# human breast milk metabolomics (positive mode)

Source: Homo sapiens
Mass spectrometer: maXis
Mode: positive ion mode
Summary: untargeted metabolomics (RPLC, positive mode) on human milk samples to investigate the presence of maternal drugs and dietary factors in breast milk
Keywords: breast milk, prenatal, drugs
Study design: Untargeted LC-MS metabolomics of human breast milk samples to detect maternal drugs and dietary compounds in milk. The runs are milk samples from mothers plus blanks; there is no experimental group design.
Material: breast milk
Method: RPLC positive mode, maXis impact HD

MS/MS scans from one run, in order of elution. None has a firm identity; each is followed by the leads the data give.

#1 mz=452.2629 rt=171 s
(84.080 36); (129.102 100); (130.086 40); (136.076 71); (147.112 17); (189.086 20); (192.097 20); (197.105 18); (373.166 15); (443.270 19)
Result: Low-mass fragments fit 147.112 C6H15N2O2+, 84.080 C5H10N+. Often a marker: 84.080 (lysine or pipecolate immonium); isomers are possible.

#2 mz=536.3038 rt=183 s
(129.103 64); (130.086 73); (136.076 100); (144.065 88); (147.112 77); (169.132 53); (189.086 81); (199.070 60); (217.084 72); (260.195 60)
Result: Low-mass fragments fit 147.112 C6H15N2O2+.

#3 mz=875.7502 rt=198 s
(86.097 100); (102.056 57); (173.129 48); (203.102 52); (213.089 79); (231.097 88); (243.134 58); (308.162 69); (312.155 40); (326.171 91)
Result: Low-mass fragments fit 102.056 C4H8NO2+, 86.097 C5H12N+. Often a marker: 86.097 (leucine or isoleucine immonium); isomers are possible.

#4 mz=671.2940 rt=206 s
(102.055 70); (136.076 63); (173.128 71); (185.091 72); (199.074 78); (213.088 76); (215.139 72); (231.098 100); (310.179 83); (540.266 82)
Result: Low-mass fragments fit 102.055 C4H8NO2+.

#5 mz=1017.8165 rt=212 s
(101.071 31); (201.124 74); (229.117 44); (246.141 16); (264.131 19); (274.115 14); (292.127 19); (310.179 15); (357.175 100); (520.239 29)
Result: Low-mass fragments fit 101.071 C4H9N2O+.

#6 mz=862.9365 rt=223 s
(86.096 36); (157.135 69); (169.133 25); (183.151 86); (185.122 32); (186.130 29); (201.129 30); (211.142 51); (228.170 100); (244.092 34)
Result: Low-mass fragments fit 86.096 C5H12N+. Often a marker: 86.096 (leucine or isoleucine immonium); isomers are possible.

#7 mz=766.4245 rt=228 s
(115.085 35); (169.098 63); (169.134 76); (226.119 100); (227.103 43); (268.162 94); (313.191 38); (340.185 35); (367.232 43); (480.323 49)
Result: No confident match or formula.

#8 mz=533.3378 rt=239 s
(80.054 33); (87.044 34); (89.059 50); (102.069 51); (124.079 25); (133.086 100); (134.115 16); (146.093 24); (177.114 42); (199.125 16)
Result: Low-mass fragments fit 89.059 C4H9O2+, 87.044 C4H7O2+. Often a marker: 89.059 (polyethylene glycol unit); isomers are possible.

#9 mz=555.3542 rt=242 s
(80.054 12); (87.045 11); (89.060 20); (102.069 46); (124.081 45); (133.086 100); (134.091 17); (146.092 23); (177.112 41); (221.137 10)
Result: Low-mass fragments fit 89.060 C4H9O2+, 87.045 C4H7O2+. Often a marker: 89.060 (polyethylene glycol unit); isomers are possible.

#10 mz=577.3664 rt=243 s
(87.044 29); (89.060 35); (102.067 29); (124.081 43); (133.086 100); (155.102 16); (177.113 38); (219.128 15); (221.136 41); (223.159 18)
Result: Low-mass fragments fit 89.060 C4H9O2+, 87.044 C4H7O2+. Often a marker: 89.060 (polyethylene glycol unit); isomers are possible.

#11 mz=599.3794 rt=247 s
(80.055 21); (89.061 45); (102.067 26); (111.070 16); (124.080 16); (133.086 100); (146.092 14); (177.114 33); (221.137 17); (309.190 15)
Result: Low-mass fragments fit 89.061 C4H9O2+. Often a marker: 89.061 (polyethylene glycol unit); isomers are possible.

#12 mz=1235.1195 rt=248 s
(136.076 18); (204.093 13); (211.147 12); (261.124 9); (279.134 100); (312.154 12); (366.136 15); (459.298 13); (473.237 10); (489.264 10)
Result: Unknown.

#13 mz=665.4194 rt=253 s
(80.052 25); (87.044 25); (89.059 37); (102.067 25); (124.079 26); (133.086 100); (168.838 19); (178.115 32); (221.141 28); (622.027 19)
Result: Low-mass fragments fit 89.059 C4H9O2+, 87.044 C4H7O2+. Often a marker: 89.059 (polyethylene glycol unit); isomers are possible.

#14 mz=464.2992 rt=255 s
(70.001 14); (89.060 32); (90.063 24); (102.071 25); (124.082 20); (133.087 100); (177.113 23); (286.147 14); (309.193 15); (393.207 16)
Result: Low-mass fragments fit 89.060 C4H9O2+. Often a marker: 89.060 (polyethylene glycol unit); isomers are possible.

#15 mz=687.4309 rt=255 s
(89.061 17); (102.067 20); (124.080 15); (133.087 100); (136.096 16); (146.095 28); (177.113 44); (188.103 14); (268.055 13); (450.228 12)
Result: Low-mass fragments fit 136.096 C5H14NO3+, 89.061 C4H9O2+. Often a marker: 89.061 (polyethylene glycol unit); isomers are possible.

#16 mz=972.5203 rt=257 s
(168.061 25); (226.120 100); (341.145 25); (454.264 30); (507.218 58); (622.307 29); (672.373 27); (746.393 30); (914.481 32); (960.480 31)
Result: Unassigned.

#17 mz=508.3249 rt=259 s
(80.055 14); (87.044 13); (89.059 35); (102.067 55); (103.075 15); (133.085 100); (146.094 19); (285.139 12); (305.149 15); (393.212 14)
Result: Low-mass fragments fit 89.059 C4H9O2+, 87.044 C4H7O2+. Often a marker: 89.059 (polyethylene glycol unit); isomers are possible.

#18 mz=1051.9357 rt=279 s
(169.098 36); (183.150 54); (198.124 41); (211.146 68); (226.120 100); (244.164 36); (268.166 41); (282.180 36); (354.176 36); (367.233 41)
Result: Unassigned.

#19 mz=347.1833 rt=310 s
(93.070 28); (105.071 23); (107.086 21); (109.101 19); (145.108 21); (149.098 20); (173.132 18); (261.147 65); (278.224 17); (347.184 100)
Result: Low-mass fragments fit 105.071 C8H9+.

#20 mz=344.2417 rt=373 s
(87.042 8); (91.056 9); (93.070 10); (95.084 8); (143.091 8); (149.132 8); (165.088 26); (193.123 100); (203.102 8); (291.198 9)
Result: Unassigned.

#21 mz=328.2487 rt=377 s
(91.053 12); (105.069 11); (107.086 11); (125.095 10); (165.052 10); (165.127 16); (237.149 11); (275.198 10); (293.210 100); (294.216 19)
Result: Tentative composition C18H34NO4+. Confidence 0.84.
Peaks:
91.053 C7H7+
105.069 C8H9+
107.086 C8H11+
125.095 C8H13O+
165.127 C11H17O+ (C7H17NO3 lost)
293.210 C18H29O3+ (H2O + NH3 lost)

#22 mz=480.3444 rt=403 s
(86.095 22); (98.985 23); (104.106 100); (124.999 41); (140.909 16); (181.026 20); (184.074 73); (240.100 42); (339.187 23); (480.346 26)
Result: C24H51NO6P+; most likely C24H50NO6P as [M+H]+. No structure assigned. Confidence 0.78.
Peaks:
98.985 H4O4P+
104.106 C5H14NO+
124.999 C2H6O4P+
181.026 C5H10O5P+
184.074 C5H15NO4P+
240.100 C8H19NO5P+
480.346 precursor

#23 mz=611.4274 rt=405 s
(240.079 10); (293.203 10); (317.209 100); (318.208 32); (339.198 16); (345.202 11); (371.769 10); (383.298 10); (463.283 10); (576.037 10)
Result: Tentative composition C36H60NaO6+. Another ion of the same compound would help confirm this. Confidence 0.84.
Peaks:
345.202 C19H30NaO4+
383.298 C26H39O2+

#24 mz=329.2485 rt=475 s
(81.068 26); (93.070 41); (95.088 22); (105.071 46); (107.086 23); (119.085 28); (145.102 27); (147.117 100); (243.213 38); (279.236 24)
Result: Tentative composition C22H33O2+. Confidence 0.77.
Peaks:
93.070 C7H9+
105.071 C8H9+
107.086 C8H11+
119.085 C9H11+
145.102 C11H13+ (C11H20O2 lost)
147.117 C11H15+ (C11H18O2 lost)
243.213 C18H27+ (C4H6O2 lost)

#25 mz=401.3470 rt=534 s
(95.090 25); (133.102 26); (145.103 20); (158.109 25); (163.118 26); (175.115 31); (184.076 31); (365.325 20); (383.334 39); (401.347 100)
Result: Mass differences fit H2O to 383.334, 2 H2O to 365.325. Low-mass fragments fit 133.102 C10H13+.

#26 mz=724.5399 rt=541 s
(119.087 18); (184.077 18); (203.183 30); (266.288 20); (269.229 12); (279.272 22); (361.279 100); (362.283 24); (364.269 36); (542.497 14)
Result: Unassigned.

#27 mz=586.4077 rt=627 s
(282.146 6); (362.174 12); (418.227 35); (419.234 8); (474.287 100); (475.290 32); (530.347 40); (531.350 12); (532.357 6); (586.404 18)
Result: Mass differences fit C4H8 to 530.347. Formula candidates: C35H56NO6+ (77% of fragment height).

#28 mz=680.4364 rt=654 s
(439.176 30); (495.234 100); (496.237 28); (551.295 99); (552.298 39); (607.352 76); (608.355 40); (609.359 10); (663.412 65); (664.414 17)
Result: Mass differences fit NH3 to 663.412. Formula candidates: C32H62N3O12+ (95% of fragment height).

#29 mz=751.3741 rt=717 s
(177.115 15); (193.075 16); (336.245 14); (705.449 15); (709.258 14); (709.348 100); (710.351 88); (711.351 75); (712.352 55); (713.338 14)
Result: No confident match or formula.
